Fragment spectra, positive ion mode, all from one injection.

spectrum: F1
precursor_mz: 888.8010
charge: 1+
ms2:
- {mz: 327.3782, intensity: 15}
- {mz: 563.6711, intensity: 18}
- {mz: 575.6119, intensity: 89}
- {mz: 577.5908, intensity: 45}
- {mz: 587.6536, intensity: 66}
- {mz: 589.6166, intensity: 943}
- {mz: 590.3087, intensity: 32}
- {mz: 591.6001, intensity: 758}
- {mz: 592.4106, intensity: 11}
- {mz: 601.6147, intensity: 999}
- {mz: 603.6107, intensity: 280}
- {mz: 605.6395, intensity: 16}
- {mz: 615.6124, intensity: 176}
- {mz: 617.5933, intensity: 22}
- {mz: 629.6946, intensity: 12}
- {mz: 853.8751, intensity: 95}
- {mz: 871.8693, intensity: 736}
Tentative composition C56H106NO6+. This scan alone may not settle the call. Retention time: 28.0 min.

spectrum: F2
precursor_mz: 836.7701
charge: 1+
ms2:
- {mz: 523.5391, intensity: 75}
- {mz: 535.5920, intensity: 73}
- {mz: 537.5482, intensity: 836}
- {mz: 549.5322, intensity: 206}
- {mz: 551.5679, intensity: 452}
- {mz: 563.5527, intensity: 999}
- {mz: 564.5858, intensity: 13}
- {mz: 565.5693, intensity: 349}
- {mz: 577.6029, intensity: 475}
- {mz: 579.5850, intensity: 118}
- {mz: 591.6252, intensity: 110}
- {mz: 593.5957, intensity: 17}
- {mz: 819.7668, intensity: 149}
Tentative composition C52H102NO6+. This scan alone may not settle the call. Retention time: 28.1 min.

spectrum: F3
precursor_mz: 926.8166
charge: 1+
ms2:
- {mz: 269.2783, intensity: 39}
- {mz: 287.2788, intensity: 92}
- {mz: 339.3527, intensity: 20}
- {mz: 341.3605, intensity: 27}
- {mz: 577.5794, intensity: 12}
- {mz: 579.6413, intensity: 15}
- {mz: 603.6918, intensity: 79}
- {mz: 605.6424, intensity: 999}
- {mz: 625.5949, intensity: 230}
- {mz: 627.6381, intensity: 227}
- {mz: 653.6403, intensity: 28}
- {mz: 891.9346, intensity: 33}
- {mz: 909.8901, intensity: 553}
Composition C59H108NO6+; not identified further. This scan alone may not settle the call. Retention time: 28.1 min.

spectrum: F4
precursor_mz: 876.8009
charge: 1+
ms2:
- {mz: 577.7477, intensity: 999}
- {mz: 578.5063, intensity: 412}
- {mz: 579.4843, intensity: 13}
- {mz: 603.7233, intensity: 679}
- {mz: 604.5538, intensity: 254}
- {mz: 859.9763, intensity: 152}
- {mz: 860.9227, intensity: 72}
Tentative composition C55H106NO6+. Retention time: 28.1 min.

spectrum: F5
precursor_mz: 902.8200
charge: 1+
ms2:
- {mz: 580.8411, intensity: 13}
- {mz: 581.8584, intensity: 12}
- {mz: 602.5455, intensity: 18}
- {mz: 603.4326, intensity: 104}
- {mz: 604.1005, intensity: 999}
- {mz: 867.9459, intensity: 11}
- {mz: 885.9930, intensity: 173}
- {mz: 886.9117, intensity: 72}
Tentative composition C57H108NO6+. This scan alone may not settle the call. Some main peaks are unassigned, so the spectrum may be mixed. Retention time: 28.1 min.

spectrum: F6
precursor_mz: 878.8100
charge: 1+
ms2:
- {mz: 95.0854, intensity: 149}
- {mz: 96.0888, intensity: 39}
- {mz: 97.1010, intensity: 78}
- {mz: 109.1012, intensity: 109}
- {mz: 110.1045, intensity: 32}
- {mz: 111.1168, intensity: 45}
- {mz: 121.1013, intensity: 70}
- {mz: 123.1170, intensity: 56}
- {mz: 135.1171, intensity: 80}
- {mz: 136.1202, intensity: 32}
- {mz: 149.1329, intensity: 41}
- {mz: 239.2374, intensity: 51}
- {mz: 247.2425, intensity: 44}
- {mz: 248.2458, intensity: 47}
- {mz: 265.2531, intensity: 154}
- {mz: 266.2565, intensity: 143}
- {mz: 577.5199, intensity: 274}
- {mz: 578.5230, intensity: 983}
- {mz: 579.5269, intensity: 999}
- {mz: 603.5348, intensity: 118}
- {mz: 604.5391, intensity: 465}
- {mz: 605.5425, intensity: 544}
Tentative composition C55H106NO6+. What was isolated is the M+2 isotope of that ion. Retention time: 28.1 min.

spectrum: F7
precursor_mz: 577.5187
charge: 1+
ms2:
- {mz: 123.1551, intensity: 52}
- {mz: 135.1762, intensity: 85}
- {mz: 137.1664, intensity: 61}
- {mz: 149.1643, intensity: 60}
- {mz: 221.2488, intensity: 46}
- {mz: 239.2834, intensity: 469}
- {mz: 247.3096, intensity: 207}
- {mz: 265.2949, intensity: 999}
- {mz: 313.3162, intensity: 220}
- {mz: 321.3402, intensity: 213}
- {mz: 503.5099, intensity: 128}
Composition C37H69O4+; not identified further. This scan alone may not settle the call. Retention time: 28.1 min.

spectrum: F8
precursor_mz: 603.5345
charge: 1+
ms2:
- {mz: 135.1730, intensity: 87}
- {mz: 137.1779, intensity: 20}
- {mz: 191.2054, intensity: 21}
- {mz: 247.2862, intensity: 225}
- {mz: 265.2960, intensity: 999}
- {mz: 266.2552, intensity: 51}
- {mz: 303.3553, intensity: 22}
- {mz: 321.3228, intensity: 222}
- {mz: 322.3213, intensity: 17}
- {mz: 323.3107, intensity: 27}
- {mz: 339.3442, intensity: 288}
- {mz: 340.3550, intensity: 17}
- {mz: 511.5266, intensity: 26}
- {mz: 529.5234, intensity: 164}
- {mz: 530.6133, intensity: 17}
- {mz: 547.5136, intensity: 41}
Tentative composition C39H71O4+. Retention time: 28.2 min.

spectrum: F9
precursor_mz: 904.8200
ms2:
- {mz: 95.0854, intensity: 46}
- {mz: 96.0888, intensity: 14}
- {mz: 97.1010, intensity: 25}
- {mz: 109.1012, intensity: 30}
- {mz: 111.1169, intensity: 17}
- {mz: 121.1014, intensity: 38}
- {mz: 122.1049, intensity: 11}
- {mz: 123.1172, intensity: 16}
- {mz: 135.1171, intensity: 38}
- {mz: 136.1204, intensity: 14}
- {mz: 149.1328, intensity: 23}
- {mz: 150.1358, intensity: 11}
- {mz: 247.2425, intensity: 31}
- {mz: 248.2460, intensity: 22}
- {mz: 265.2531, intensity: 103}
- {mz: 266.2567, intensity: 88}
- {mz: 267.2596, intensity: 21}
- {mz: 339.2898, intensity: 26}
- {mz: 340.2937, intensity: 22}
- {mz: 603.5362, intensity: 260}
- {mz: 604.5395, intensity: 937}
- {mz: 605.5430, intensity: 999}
Tentative composition C57H108NO6+. What was isolated is the M+2 isotope of that ion. Retention time: 28.2 min.

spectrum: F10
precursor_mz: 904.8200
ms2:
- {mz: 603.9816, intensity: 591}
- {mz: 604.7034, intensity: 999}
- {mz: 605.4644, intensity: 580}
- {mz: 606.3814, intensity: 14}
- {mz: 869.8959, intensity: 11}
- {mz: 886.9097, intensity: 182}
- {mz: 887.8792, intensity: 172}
Tentative composition C57H108NO6+. What was isolated is the M+2 isotope of that ion. Retention time: 28.2 min.

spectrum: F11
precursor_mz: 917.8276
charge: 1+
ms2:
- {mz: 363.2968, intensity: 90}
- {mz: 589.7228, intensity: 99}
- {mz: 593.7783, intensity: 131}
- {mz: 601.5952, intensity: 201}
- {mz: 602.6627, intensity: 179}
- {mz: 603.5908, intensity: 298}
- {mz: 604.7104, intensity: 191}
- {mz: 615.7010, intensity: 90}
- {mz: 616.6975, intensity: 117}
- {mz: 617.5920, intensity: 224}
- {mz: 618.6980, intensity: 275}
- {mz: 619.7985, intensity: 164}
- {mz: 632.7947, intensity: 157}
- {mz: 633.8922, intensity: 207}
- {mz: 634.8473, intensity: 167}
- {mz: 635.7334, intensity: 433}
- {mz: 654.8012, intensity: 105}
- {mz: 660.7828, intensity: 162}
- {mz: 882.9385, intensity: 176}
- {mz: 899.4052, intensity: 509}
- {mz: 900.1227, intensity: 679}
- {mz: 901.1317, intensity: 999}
Tentative composition C57H109N2O6+. Another ion of the same compound would help confirm this. Retention time: 28.2 min.

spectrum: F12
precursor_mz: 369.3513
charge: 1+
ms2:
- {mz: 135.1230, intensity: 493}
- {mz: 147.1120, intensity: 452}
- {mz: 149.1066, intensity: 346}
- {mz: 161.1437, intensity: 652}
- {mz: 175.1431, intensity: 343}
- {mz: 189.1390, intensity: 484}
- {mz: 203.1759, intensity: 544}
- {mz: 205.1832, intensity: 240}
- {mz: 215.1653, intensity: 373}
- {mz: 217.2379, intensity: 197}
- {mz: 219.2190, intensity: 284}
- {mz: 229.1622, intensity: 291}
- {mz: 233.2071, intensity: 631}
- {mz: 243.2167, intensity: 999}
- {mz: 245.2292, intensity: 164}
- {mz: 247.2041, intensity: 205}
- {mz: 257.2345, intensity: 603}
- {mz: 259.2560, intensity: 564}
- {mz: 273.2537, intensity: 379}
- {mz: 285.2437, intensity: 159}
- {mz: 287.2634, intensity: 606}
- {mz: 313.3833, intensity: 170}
Tentative composition C27H45+. This scan alone may not settle the call. Some main peaks are unassigned, so the spectrum may be mixed. Retention time: 28.2 min.

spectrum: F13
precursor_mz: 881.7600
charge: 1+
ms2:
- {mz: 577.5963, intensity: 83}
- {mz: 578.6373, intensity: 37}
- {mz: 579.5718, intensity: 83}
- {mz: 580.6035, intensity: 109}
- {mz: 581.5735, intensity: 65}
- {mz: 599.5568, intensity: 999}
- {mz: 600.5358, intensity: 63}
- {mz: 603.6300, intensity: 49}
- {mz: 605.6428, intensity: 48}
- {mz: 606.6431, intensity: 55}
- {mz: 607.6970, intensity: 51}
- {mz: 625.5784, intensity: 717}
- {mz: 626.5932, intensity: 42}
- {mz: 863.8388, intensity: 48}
Composition C55H102NaO6+; not identified further. This scan alone may not settle the call. Retention time: 28.2 min.

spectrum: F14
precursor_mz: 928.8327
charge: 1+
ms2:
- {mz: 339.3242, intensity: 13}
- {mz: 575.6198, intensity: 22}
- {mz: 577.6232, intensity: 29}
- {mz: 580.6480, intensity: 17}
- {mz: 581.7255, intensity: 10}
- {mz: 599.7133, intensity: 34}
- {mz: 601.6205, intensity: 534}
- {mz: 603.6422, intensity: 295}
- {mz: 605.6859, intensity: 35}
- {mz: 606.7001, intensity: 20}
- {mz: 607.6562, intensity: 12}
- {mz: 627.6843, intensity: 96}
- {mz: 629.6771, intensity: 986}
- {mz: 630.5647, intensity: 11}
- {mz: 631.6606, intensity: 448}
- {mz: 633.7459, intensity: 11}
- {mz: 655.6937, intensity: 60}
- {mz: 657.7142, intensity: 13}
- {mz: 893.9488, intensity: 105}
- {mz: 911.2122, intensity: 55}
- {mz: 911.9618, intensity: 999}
Tentative composition C59H110NO6+. Retention time: 28.3 min.

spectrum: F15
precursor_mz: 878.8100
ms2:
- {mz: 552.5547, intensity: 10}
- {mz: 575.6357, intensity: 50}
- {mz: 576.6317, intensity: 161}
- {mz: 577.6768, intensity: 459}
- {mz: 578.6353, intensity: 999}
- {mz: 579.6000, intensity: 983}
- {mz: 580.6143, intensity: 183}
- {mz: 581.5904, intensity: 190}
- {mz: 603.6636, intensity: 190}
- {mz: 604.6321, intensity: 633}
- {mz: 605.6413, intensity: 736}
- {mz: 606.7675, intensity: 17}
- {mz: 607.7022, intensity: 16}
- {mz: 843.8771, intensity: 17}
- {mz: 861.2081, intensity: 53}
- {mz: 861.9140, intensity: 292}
Tentative composition C55H106NO6+. What was isolated is the M+2 isotope of that ion. Retention time: 28.3 min.

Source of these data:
Instrument: LTQ Velos ETD
Run type: pooled QC
Method: LC-MS/MS lipidomics positive mode
Dataset: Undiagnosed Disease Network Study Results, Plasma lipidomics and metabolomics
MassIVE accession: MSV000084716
